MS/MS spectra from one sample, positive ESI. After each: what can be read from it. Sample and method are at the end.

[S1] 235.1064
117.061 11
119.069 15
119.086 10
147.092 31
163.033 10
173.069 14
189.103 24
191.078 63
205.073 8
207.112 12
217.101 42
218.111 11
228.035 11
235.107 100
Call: Losses from the precursor: CO to 207.112. Ion formula C12H15N2O3+; adduct and structure open. A better scan would help confirm this. tR 2.9 min.

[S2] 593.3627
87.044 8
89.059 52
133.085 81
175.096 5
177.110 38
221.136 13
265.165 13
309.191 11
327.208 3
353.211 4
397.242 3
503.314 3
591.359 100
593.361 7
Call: By mass alone: 89.059 C4H9O2+, 87.044 C4H7O2+. Possible markers: 89.059 (polyethylene glycol unit). No confident formula. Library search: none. tR 3.1 min.

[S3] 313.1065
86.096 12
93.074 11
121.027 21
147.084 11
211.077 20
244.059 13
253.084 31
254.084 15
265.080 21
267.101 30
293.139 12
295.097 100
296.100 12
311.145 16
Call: Losses from the precursor: H2O to 295.097, CH2O2 to 267.101, C2H4O2 to 253.084. By mass alone: 86.096 C5H12N+. No confident formula. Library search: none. tR 3.2 min.

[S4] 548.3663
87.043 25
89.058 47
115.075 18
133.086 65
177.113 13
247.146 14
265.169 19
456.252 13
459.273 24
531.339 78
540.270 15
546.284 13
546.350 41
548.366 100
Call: Losses from the precursor: NH3 to 531.339. By mass alone: 133.086 C6H13O3+, 89.058 C4H9O2+, 87.043 C4H7O2+. Possible markers: 133.086 (polyethylene glycol unit), 89.058 (polyethylene glycol unit). Formula candidates: C30H50N3O6+ (65% of fragment height). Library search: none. tR 3.3 min.

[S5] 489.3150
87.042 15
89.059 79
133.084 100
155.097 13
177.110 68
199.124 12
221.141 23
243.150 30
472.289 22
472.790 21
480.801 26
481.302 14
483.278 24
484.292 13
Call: Losses from the precursor: NH3 to 472.289. By mass alone: 89.059 C4H9O2+. Possible markers: 89.059 (polyethylene glycol unit). No confident formula. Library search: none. tR 3.5 min.

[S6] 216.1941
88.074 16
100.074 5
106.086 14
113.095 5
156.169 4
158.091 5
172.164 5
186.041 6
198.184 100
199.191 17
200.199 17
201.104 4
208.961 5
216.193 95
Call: Losses from the precursor: H2O to 198.184. Ion C12H26NO2+, likely [M+H]+ of C12H25NO2; structure open. tR 3.5 min.

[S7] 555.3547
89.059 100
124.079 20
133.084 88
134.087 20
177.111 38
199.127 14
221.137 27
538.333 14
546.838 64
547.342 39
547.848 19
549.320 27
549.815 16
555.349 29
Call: By mass alone: 89.059 C4H9O2+. Possible markers: 89.059 (polyethylene glycol unit). No confident formula. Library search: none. tR 3.6 min.

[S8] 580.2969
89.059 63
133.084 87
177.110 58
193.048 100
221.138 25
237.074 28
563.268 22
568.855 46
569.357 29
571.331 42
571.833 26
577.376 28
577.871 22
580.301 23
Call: Losses from the precursor: NH3 to 563.268. Tentative composition C26H46NO13+. tR 3.6 min.
Chance of each structure for C26H42O13 [M+NH4]+: O=C(O)c1ccccc1C(=O)OCCOCCOCCOCCOCCOCCOCCOCCOCCO (in silico) 17% | not listed 83%

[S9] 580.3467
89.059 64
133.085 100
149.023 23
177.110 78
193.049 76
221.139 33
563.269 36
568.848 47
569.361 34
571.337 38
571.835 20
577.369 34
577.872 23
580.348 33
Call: By mass alone: 89.059 C4H9O2+. Possible markers: 89.059 (polyethylene glycol unit). No confident formula. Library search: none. tR 3.6 min.

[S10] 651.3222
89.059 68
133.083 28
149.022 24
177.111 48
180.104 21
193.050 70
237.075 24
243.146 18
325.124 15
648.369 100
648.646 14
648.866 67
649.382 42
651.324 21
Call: Tentative composition C30H51O15+. Another ion of the same compound would help confirm this. Some main peaks are unassigned, so the spectrum may be mixed. tR 3.7 min.

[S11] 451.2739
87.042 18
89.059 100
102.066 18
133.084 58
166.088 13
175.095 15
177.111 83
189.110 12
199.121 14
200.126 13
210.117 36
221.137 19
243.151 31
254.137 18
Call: By mass alone: 89.059 C4H9O2+, 87.042 C4H7O2+. Possible markers: 89.059 (polyethylene glycol unit). No confident formula. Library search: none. tR 3.8 min.

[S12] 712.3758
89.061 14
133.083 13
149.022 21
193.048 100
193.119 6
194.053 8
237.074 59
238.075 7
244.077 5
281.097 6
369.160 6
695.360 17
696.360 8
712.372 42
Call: Ion C32H58NO16+, likely [M+NH4]+ of C32H54O16; structure open. A better scan would help confirm this. tR 3.8 min.

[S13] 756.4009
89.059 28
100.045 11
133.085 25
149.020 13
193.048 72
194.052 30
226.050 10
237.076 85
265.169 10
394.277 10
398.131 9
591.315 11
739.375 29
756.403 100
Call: Losses from the precursor: NH3 to 739.375. By mass alone: 89.059 C4H9O2+. Possible markers: 89.059 (polyethylene glycol unit). Formula candidates: C40H58N3O11+ (85% of fragment height). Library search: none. tR 3.8 min.

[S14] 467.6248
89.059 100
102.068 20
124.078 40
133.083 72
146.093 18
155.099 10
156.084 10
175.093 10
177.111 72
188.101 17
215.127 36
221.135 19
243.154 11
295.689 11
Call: By mass alone: 89.059 C4H9O2+. Possible markers: 89.059 (polyethylene glycol unit). No confident formula. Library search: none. tR 3.8 min.

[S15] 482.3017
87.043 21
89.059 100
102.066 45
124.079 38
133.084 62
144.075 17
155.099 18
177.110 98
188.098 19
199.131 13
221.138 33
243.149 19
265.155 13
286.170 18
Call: By mass alone: 89.059 C4H9O2+, 87.043 C4H7O2+. Possible markers: 89.059 (polyethylene glycol unit). No confident formula. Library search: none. tR 3.8 min.

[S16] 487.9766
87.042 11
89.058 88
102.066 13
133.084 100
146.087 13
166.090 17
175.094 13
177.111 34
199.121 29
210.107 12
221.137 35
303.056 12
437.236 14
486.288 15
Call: By mass alone: 89.058 C4H9O2+. Possible markers: 89.058 (polyethylene glycol unit). No confident formula. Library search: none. tR 3.8 min.

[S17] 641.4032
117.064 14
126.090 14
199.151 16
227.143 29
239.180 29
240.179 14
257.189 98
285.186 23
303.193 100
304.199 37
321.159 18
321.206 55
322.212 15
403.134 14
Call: Tentative composition C38H57O8+. A better scan would help confirm this. tR 3.8 min.

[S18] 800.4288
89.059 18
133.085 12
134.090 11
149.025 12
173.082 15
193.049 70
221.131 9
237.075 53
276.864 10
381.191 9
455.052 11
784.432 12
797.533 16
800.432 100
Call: By mass alone: 133.085 C6H13O3+, 89.059 C4H9O2+. Possible markers: 133.085 (polyethylene glycol unit), 89.059 (polyethylene glycol unit). No confident formula. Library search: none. tR 3.9 min.

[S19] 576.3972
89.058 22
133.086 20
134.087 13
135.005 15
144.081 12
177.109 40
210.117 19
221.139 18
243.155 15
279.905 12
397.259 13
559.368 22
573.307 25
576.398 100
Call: Losses from the precursor: NH3 to 559.368. By mass alone: 133.086 C6H13O3+. Possible markers: 133.086 (polyethylene glycol unit). No confident formula. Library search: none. tR 4.0 min.

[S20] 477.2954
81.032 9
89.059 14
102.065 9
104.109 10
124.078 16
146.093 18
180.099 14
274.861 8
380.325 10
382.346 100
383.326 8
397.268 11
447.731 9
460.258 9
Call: By mass alone: 102.065 C3H8N3O+, 89.059 C4H9O2+. No confident formula. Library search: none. tR 4.0 min.

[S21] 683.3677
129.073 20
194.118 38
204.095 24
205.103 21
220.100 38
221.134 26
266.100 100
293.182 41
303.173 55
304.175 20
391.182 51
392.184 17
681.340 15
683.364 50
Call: No confident formula. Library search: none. tR 4.2 min.

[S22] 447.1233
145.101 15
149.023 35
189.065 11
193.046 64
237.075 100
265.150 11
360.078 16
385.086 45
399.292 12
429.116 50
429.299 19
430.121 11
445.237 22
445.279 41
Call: Tentative composition C20H24NaO10+. tR 4.3 min.

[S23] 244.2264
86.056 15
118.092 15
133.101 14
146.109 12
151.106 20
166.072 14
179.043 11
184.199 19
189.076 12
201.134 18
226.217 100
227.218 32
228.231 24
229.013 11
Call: Ion formula C14H30NO2+; adduct and structure open. tR 4.3 min.

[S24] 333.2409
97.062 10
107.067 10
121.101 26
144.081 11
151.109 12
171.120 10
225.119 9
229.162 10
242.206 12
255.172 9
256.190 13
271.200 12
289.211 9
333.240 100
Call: Tentative composition C21H33O3+. tR 4.5 min.

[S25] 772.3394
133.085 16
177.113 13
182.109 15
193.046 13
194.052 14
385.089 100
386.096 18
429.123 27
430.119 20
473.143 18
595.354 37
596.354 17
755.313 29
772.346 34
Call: Losses from the precursor: NH3 to 755.313. No confident formula. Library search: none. tR 4.5 min.

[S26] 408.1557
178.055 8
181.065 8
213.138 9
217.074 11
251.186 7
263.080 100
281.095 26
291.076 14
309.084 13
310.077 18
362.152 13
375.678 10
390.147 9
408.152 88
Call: Ion C22H22N3O5+, likely [M+H]+ of C22H21N3O5; structure open. A better scan would help confirm this. tR 4.6 min.

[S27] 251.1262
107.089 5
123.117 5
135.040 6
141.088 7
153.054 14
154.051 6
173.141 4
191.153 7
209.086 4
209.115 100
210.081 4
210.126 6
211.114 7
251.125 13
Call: Losses from the precursor: C2H2O to 209.115. Ion C14H19O4+, likely [M+H]+ of C14H18O4; structure open. tR 4.9 min.
Chance of each structure: (7-methoxy-2,2-dimethyl-3,4-dihydrochromen-6-yl) acetate, COc1cc2c(cc1OC(C)=O)CCC(C)(C)O2 as [M+H]+ 26% | CCCCCc1oc(CCC(=O)O)c(C(=O)O)c1C as [M+H-H2O]+ 11% | CC(=O)OC=CC1CC2=C(CC(C)(C)CC2=O)O1 as [M+H]+ 4% | not listed 59%

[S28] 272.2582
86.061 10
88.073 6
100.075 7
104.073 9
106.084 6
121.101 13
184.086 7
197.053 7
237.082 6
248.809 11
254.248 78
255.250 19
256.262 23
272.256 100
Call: Losses from the precursor: H2O to 254.248. Ion formula C16H34NO2+; adduct and structure open. tR 5.0 min.

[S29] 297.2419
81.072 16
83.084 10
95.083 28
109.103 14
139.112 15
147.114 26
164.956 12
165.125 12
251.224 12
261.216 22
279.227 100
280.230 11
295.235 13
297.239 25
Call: Ion formula C18H33O3+; adduct and structure open. A better scan would help confirm this. Some main peaks are unassigned, so the spectrum may be mixed. tR 5.3 min.

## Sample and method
Sample origin: Homo sapiens
Instrument: maXis
Study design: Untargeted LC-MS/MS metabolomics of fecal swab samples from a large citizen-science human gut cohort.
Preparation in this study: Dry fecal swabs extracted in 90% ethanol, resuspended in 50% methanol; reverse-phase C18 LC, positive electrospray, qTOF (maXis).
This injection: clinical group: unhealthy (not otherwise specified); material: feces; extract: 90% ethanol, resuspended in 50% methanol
Title: AmericanGut3K dataset
